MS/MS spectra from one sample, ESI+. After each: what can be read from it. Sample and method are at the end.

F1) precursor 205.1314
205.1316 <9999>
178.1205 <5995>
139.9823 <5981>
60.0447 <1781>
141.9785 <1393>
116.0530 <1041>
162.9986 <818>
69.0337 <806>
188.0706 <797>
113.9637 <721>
The ion is C10H18N2NaO+. A better scan would help confirm this. Observed at 4.1 min.

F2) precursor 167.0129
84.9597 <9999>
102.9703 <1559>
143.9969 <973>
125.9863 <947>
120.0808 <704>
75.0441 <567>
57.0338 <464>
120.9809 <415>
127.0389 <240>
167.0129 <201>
Likely inorganic or metal-containing ion. (p = 0.80). Observed at 4.4 min.

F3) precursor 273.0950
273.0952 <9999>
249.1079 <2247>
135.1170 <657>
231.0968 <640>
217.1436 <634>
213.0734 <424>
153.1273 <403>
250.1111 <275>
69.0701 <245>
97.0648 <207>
Losses from the precursor: C2H4O2 to 213.0734. Low-mass fragments fit 135.1170 C10H15+, 97.0648 C6H9O+, 69.0701 C5H9+. Observed at 4.3 min.

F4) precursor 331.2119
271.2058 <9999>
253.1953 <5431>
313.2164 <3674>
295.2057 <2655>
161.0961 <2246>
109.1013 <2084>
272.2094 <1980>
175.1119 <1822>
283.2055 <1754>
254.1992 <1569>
Low-mass fragments fit 109.1013 C8H13+. Observed at 4.0 min.

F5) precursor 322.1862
287.1490 <9999> C14H23O6+ (H2O + NH3 lost)
117.0546 <5576> C5H9O3+
227.1278 <5322> C12H19O4+ (C2H9NO3 lost)
189.1122 <3718> C9H17O4+ (C5H11NO3 lost)
125.0962 <3186> C8H13O+ (C6H15NO6 lost)
245.1384 <1985> C12H21O5+ (C2H7NO2 lost)
97.1012 <1734> C7H13+
288.1524 <1418>
259.0629 <1025>
171.1017 <882> C9H15O3+ (C5H13NO4 lost)
Tentative composition C14H28NO7+. Observed at 4.3 min.

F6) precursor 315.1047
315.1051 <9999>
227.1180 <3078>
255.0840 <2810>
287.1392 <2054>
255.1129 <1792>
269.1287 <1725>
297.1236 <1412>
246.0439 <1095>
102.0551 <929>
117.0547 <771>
The ion is C12H20NaO8+. A better scan would help confirm this. Observed at 4.3 min.

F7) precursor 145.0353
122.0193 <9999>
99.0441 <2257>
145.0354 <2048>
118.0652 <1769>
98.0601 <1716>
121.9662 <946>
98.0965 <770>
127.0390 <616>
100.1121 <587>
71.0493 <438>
Low-mass fragments fit 99.0441 C5H7O2+. Observed at 4.3 min.

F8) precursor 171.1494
171.1492 <9999> C9H19N2O+ precursor
89.0710 <5668> C3H9N2O+ (C6H10 lost)
148.9771 <3803>
72.0445 <2837> C3H6NO+ (C6H13N lost)
130.9665 <1546>
148.0185 <1472>
128.9508 <1183>
146.9614 <992>
100.1121 <973> C6H14N+ (C3H5NO lost)
83.0855 <773> C6H11+ (C3H8N2O lost)
[M+H]+ of C9H18N2O; a weak lead is 3-Cyclohexyl-1,1-dimethylurea, CN(C)C(=O)NC1CCCCC1 or something close to it. (p = 0.63). Observed at 4.0 min.
Possible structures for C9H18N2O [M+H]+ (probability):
- 3-Cyclohexyl-1,1-dimethylurea, CN(C)C(=O)NC1CCCCC1 0.29
- not listed 0.71

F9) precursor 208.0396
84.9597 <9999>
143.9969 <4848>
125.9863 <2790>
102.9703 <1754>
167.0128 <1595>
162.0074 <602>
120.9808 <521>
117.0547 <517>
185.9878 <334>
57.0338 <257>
Probably not a sample metabolite as such: calcium adduct ion, CaC7H10N3O2+. (p = 0.63). Observed at 4.3 min.

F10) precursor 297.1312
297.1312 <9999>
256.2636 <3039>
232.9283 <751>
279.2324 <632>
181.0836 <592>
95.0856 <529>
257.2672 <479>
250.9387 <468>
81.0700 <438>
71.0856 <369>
Tentative composition C13H22NaO6+. Observed at 4.0 min.

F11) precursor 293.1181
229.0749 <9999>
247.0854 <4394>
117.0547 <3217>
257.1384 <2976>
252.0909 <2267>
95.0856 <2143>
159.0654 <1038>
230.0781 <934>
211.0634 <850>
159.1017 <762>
Low-mass fragments fit 159.1017 C8H15O3+, 159.0654 C7H11O4+, 117.0547 C5H9O3+, 95.0856 C7H11+. Observed at 4.1 min.

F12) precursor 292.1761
257.1384 <9999> C13H21O5+ (H2O + NH3 lost)
117.0547 <9955> C5H9O3+ (C8H17NO3 lost)
95.0856 <6362> C7H11+ (C6H15NO6 lost)
215.1279 <2561> C11H19O4+ (C2H7NO2 lost)
159.1018 <2101> C8H15O3+ (C5H11NO3 lost)
57.0338 <1826> C3H5O+
159.0654 <1723> C7H11O4+ (C6H15NO2 lost)
258.1417 <1516>
141.0911 <1247> C8H13O2+ (C5H13NO4 lost)
149.0963 <1053> C10H13O+ (C3H13NO5 lost)
Tentative composition C13H26NO6+. This spectrum alone may not be enough to confirm it. (p = 0.52). Observed at 4.2 min.

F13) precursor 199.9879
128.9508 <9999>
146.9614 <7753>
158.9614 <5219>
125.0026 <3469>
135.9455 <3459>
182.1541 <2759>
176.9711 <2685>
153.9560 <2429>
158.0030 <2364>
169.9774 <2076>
Probably not a sample metabolite as such: iron adduct ion, FeC5H8N2O3+. (p = 0.95). Observed at 4.0 min.

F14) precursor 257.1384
95.0856 <9999> C7H11+ (C6H10O5 lost)
257.1382 <3903> C13H21O5+ precursor
159.1017 <2483> C8H15O3+ (C5H6O2 lost)
140.0683 <1975>
221.1174 <1105> C13H17O3+ (2 H2O lost)
141.0910 <947> C8H13O2+ (C5H8O3 lost)
96.0889 <702>
212.2010 <592>
67.0544 <477> C5H7+ (C8H14O5 lost)
123.0805 <369>
Tentative composition C13H21O5+. (p = 0.72). Observed at 4.3 min.

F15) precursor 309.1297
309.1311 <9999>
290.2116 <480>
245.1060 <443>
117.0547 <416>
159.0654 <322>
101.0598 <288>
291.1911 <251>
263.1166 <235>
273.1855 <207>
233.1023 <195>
Low-mass fragments fit 159.0654 C7H11O4+, 117.0547 C5H9O3+, 101.0598 C5H9O2+. Observed at 4.4 min.

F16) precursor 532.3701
89.0598 <9999> C4H9O2+
133.0860 <6059> C6H13O3+
59.0495 <2900> C3H7O+
147.1017 <2566> C7H15O3+
103.0754 <2431> C5H11O2+
191.1280 <1459> C9H19O4+
177.1123 <1180> C8H17O4+
87.0441 <940> C4H7O2+
101.0598 <755> C5H9O2+
515.3427 <754> C24H51O11+ (NH3 lost)
Likely formula C24H50O11 ([M+NH4]+, ion C24H54NO11+). (p = 0.88). Observed at 4.2 min.
Possible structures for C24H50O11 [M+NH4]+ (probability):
- COCCOCCOCCOCCOCCOCCOCCOCCOCCOCCOC(C)C 0.17
- not listed 0.83

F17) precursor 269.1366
269.1363 <9999> C12H22NaO5+ precursor
117.0547 <1252> C5H9O3+ (C7H13NaO2 lost)
252.1594 <882>
251.2009 <677>
95.0857 <669> C7H11+ (C5H11NaO5 lost)
206.1541 <609>
233.1016 <546>
81.0700 <535> C6H9+ (C6H13NaO5 lost)
191.0915 <492> C8H15O5+ (C4H7Na lost)
228.2324 <403>
Likely formula C12H22O5 ([M+Na]+, ion C12H22NaO5+). This ion alone may not settle the call. (p = 0.84). Observed at 4.0 min.

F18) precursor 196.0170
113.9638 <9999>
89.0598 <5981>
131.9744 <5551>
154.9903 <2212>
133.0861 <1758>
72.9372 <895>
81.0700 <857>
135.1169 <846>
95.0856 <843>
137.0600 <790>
Probably not a sample metabolite as such: iron adduct ion, FeC6H10N3O+. (p = 0.73). Observed at 4.1 min.

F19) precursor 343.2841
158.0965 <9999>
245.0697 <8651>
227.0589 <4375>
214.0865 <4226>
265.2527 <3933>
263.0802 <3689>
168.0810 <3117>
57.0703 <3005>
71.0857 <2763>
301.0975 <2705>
Tentative composition C20H39O4+. A better scan would help confirm this. Some main peaks are unassigned, so the spectrum may be mixed. Observed at 4.3 min.

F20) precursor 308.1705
117.0546 <9999> C5H9O3+ (C8H17NO4 lost)
273.1334 <4028> C13H21O6+ (H2O + NH3 lost)
59.0494 <3293> C3H7O+
231.1227 <2409> C11H19O5+ (C2H7NO2 lost)
175.0966 <1953> C8H15O4+ (C5H11NO3 lost)
213.1121 <1854> C11H17O4+ (C2H9NO3 lost)
83.0855 <1297> C6H11+
57.0338 <1097> C3H5O+
111.0805 <1069> C7H11O+ (C6H15NO6 lost)
117.0910 <973> C6H13O2+ (C7H13NO5 lost)
Tentative composition C13H26NO7+. Observed at 4.0 min.

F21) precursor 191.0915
57.0338 <9999> C3H5O+ (C5H10O4 lost)
75.0441 <9999> C3H7O2+ (C5H8O3 lost)
167.9770 <3701>
131.0703 <2007> C6H11O3+ (C2H4O2 lost)
168.0247 <1723>
149.0235 <1572>
139.9822 <1488>
87.0441 <994> C4H7O2+ (C4H8O3 lost)
140.0298 <823>
191.0907 <814> C8H15O5+ precursor
Likely formula C8H14O5 ([M+H]+, ion C8H15O5+). (p = 0.78). Observed at 4.0 min.

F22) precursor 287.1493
125.0962 <9999> C8H13O+ (C6H10O5 lost)
189.1123 <8437> C9H17O4+ (C5H6O2 lost)
97.1013 <8290> C7H13+ (C7H10O6 lost)
287.1490 <7861> C14H23O6+ precursor
113.0597 <5014> C6H9O2+ (C8H14O4 lost)
85.0284 <4475> C4H5O2+
83.0855 <2342> C6H11+
107.0856 <1985> C8H11+ (C6H12O6 lost)
227.1278 <1817> C12H19O4+ (C2H4O2 lost)
171.1016 <1472> C9H15O3+ (C5H8O3 lost)
Likely formula C14H22O6 ([M+H]+, ion C14H23O6+). (p = 0.82). Observed at 4.3 min.

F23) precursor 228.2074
181.1224 <9999>
111.0441 <9550>
153.1274 <7709> C10H17O+ (C2H9N3 lost)
163.1118 <6459>
191.1068 <5888>
72.0809 <5024> C4H10N+ (C8H16N2O lost)
183.1493 <4843> C10H19N2O+ (C2H7N lost)
156.1384 <3645> C9H18NO+ (C3H8N2 lost)
135.1169 <3186> C10H15+ (C2H11N3O lost)
109.1013 <3008> C8H13+ (C4H13N3O lost)
Tentative composition C12H26N3O+. This spectrum alone may not be enough to confirm it. (p = 0.78). Observed at 4.1 min.

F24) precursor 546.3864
89.0598 <9999> C4H9O2+
59.0495 <7221> C3H7O+
103.0754 <5639> C5H11O2+
147.1017 <4733> C7H15O3+
133.0860 <3867> C6H13O3+
101.0598 <1579> C5H9O2+
191.1280 <1525> C9H19O4+
161.1172 <1117> C8H17O3+
87.0441 <1099> C4H7O2+
205.1435 <1084> C10H21O4+
Tentative composition C25H56NO11+. (p = 0.61). Observed at 4.4 min.
Possible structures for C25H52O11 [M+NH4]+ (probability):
- CCCCOCCOCCOCCOCCOCCOCCOCCOCCOCCOCCOC 0.24
- not listed 0.76

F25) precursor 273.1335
83.0855 <9999> C6H11+ (C7H10O6 lost)
175.0966 <8285> C8H15O4+ (C5H6O2 lost)
273.1333 <7216> C13H21O6+ precursor
111.0805 <5707> C7H11O+ (C6H10O5 lost)
157.0860 <3591> C8H13O3+ (C5H8O3 lost)
213.1122 <1595> C11H17O4+ (C2H4O2 lost)
55.0546 <1315> C4H7+
129.0911 <1268> C7H13O2+ (C6H8O4 lost)
69.0700 <1249> C5H9+
139.0754 <1035> C8H11O2+ (C5H10O4 lost)
Tentative composition C13H21O6+. (p = 0.59). Observed at 4.0 min.

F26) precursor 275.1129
159.0653 <9999> C7H11O4+ (C5H8O3 lost)
57.0338 <2519> C3H5O+
117.0547 <1339> C5H9O3+ (C7H10O4 lost)
160.0688 <630>
210.9506 <626>
275.1144 <586> C12H19O7+ precursor
95.0855 <404> C7H11+ (C5H8O7 lost)
61.0287 <325>
228.9612 <269>
221.1176 <258>
Tentative composition C12H19O7+. This ion alone may not settle the call. (p = 0.89). Observed at 4.3 min.

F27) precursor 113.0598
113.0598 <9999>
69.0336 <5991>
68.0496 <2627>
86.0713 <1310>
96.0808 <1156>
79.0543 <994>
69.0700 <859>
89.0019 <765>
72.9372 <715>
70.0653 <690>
Losses from the precursor: CO2 to 69.0700. Low-mass fragments fit 79.0543 C6H7+, 69.0700 C5H9+, 69.0336 C4H5O+, 68.0496 C4H6N+. Observed at 4.0 min.

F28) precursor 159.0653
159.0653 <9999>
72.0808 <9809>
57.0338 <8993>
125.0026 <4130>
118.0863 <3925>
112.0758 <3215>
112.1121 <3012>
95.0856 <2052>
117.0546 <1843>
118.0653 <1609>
Losses from the precursor: C2H2O to 117.0546. Low-mass fragments fit 117.0546 C5H9O3+, 57.0338 C3H5O+. Observed at 4.1 min.

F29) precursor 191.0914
75.0441 <9999> C3H7O2+ (C5H8O3 lost)
57.0338 <9887> C3H5O+ (C5H10O4 lost)
149.0233 <3615>
130.0652 <3247>
167.9770 <3222>
131.0703 <2189> C6H11O3+ (C2H4O2 lost)
168.0247 <1640>
139.9823 <1307>
87.0441 <982> C4H7O2+ (C4H8O3 lost)
140.0299 <969>
Likely formula C8H14O5 ([M+H]+, ion C8H15O5+). (p = 0.78). Observed at 4.4 min.

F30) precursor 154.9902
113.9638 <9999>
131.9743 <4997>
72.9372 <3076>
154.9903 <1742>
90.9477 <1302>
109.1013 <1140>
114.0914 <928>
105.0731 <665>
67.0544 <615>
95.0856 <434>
Likely inorganic or metal-containing ion. (p = 0.80). Observed at 3.9 min.

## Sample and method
Organism or sample type: Baboon
Mass spectrometer: Q Exactive
Preparation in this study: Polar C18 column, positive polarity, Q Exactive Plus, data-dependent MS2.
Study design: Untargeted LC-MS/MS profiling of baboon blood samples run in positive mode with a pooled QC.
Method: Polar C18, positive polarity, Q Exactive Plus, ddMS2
Material: blood
Dataset: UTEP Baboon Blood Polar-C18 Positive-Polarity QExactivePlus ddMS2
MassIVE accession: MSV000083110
